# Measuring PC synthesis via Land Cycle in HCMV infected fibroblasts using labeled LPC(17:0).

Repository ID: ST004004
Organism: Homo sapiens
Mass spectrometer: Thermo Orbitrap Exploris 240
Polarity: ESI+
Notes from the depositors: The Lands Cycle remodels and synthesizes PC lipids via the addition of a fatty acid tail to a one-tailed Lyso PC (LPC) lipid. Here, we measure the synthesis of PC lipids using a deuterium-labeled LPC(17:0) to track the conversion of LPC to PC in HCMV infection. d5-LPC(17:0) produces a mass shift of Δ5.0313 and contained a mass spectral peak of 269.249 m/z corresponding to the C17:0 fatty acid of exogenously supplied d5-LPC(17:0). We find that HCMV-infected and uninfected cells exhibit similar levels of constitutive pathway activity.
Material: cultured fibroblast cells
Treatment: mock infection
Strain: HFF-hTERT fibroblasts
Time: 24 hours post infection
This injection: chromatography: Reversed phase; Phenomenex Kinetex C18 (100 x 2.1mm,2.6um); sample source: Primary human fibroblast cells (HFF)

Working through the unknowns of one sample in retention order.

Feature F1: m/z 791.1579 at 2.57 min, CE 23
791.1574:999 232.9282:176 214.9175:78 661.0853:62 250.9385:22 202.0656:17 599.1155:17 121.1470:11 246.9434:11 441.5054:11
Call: Ion formula probably C40H32NaO16+. Another ion of the same compound would help confirm this.

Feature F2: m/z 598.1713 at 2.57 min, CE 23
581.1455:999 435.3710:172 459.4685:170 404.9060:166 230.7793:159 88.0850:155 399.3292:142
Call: Neutral losses: NH3 to 581.1455. Formula candidates: C33H28NO10+ 0.39. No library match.

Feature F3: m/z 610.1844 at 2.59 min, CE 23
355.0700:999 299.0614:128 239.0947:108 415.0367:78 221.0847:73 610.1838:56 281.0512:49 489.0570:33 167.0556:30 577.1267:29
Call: Reads as siloxane background ion. Confidence 0.95.

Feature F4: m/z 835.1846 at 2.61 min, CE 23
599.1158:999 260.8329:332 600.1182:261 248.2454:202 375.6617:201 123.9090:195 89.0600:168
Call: Ion formula probably C42H36NaO17+. Another ion of the same compound would help confirm this.

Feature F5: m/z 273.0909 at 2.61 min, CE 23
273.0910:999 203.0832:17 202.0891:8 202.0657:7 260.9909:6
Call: Ion formula probably C19H13O2+. This scan alone may not settle the call.

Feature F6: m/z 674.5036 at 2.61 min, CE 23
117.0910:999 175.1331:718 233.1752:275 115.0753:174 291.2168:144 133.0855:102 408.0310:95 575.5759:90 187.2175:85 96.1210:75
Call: Tentatively PPG (11), CC(O)COC(C)COC(C)COC(C)COC(C)COC(C)COC(C)COC(C)COC(C)COC(C)COC(C)CO (C33H68O12, [M+NH4]+). Likely class: Organooxygen compounds. Confidence 0.69.
Possible structures for C33H68O12 [M+NH4]+ (probability): PPG (11), CC(O)COC(C)COC(C)COC(C)COC(C)COC(C)COC(C)COC(C)COC(C)COC(C)COC(C)CO, p=0.69 | not listed, p=0.31

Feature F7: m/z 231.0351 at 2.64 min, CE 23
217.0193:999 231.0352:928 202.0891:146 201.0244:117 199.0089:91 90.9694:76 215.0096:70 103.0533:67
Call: Reads as metal adduct ion. Confidence 0.51.

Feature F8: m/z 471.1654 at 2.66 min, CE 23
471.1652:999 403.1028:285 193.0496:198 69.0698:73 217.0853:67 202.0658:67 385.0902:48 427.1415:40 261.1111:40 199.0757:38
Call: Neutral losses: C5H8 to 403.1028. No confident formula. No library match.

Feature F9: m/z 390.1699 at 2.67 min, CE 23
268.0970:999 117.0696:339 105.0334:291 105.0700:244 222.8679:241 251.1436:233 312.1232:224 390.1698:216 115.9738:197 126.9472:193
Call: Neutral losses: C6H6 to 312.1232. Formula candidates: C24H24NO4+ 0.86. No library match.

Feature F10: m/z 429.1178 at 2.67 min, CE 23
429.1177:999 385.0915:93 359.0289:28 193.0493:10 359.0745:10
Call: Reads as siloxane background ion. This scan alone may not settle the call. Confidence 0.93.

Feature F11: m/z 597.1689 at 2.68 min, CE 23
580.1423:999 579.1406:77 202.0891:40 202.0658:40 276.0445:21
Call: Neutral losses: NH3 to 580.1423. Formula candidates: C33H29N2O7S+ 0.51. If right, neutral C33H25NO7S, [M+NH4]+. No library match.

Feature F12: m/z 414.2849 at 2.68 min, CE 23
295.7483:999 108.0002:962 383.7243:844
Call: Ion formula probably C22H40NO6+. Another ion of the same compound would help confirm this. Much of the strong signal is not assigned to this ion.

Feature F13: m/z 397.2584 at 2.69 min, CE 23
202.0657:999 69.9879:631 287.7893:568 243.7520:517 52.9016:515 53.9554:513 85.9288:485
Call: Ion formula probably C22H37O6+. This scan alone may not settle the call.

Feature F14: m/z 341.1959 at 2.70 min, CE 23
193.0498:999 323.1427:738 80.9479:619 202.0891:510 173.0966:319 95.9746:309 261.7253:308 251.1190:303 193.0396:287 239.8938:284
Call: Ion formula probably C18H29O6+. Another ion of the same compound would help confirm this. Much of the strong signal is not assigned to this ion.

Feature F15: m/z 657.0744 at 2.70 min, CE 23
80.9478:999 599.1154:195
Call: Reads as inorganic or metal-containing ion. This scan alone may not settle the call. Confidence 0.78.

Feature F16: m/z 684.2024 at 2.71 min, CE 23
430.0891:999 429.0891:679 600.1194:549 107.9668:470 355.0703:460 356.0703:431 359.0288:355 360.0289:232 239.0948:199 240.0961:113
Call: Reads as siloxane background ion. This scan alone may not settle the call. Confidence 0.93.

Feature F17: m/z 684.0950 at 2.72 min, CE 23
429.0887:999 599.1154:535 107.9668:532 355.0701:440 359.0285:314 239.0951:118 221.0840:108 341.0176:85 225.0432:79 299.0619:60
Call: Reads as siloxane background ion. Confidence 0.95. The spectrum may be mixed.

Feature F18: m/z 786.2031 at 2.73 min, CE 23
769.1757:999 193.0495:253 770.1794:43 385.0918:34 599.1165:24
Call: Neutral losses: NH3 to 769.1757. Main product ions: 769.1757 C40H33O16+, 193.0495 C10H9O4+. [M+NH4]+ of C40H32O16, probably O=C1OCCOC(=O)c2ccc(cc2)C(=O)OCCOC(=O)c2ccc(cc2)C(=O)OCCOC(=O)c2ccc(cc2)C(=O)OCCOC(=O)c2ccc1cc2. Confidence 0.72.
Possible structures for C40H32O16 [M+NH4]+ (probability): O=C1OCCOC(=O)c2ccc(cc2)C(=O)OCCOC(=O)c2ccc(cc2)C(=O)OCCOC(=O)c2ccc(cc2)C(=O)OCCOC(=O)c2ccc1cc2, p=0.72 | not listed, p=0.28

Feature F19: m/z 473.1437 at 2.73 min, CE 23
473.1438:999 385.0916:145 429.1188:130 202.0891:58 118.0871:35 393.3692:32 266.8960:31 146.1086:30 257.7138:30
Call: [M+H]+ of C24H24O10; a weak lead is O=C1OCCOCCOC(=O)c2cccc(c2)C(=O)OCCOCCOC(=O)c2cccc1c2 or something close to it. This scan alone may not settle the call. Confidence 0.51.
Possible structures for C24H24O10 [M+H]+ (probability): O=C1OCCOCCOC(=O)c2ccc(cc2)C(=O)OCCOCCOC(=O)c2ccc1cc2, p=0.29 | O=C1OCCOCCOC(=O)c2cccc(c2)C(=O)OCCOCCOC(=O)c2cccc1c2, p=0.21 | O=C1OCCOCCOC(=O)c2ccccc2C(=O)OCCOCCOC(=O)c2ccccc21, p=0.04 | not listed, p=0.46

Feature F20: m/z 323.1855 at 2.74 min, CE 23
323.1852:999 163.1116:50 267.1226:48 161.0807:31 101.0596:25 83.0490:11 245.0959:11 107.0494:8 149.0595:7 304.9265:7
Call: Neutral losses: C4H8 to 267.1226. No confident formula. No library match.

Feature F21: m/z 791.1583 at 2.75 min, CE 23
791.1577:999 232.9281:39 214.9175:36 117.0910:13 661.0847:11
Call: Ion formula probably C40H32NaO16+. Another ion of the same compound would help confirm this.

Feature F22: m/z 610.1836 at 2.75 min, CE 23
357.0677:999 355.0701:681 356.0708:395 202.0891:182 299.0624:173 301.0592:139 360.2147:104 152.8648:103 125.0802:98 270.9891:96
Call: Reads as siloxane background ion. This scan alone may not settle the call. Confidence 0.93.

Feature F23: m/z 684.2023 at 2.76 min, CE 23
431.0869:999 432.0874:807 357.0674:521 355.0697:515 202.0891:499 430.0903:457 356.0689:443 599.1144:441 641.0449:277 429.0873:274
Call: Reads as siloxane background ion. This scan alone may not settle the call. Confidence 0.93.

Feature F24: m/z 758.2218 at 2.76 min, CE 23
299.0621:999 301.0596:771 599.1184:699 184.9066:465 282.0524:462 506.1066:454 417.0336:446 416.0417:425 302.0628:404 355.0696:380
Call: Reads as siloxane background ion. This scan alone may not settle the call. Confidence 0.93.

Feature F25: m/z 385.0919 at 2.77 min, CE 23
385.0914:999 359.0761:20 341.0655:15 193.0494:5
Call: Tentatively O=C1OCCOC(=O)c2ccc(cc2)C(=O)OCCOC(=O)c2ccc1cc2 (C20H16O8, [M+H]+). Confidence 0.63.
Possible structures for C20H16O8 [M+H]+ (probability): O=C1OCCOC(=O)c2ccc(cc2)C(=O)OCCOC(=O)c2ccc1cc2, p=0.63 | O=C1OCCOC(=O)c2cccc(c2)C(=O)OCCOC(=O)c2cccc1c2, p=0.05 | not listed, p=0.32

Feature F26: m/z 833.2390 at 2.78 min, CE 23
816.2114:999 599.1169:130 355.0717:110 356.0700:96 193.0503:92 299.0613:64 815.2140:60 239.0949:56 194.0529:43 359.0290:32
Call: Reads as siloxane background ion. This scan alone may not settle the call. Confidence 0.93.

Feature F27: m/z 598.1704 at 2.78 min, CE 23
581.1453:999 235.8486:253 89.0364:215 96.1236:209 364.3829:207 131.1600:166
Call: No confident formula. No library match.

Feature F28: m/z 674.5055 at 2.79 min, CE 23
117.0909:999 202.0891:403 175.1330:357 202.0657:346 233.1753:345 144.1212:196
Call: [M+NH4]+ of C33H68O12, probably PPG (11), CC(O)COC(C)COC(C)COC(C)COC(C)COC(C)COC(C)COC(C)COC(C)COC(C)COC(C)CO. This scan alone may not settle the call. Confidence 0.76.
Possible structures for C33H68O12 [M+NH4]+ (probability): PPG (11), CC(O)COC(C)COC(C)COC(C)COC(C)COC(C)COC(C)COC(C)COC(C)COC(C)COC(C)CO, p=0.76 | not listed, p=0.24

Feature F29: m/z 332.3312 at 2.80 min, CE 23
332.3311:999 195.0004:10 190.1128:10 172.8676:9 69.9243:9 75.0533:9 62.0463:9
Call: Ion formula C23H42N+; adduct and structure open. This scan alone may not settle the call.

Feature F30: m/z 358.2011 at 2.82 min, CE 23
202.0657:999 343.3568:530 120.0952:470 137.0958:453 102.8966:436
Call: Ion formula probably C21H28NO4+.
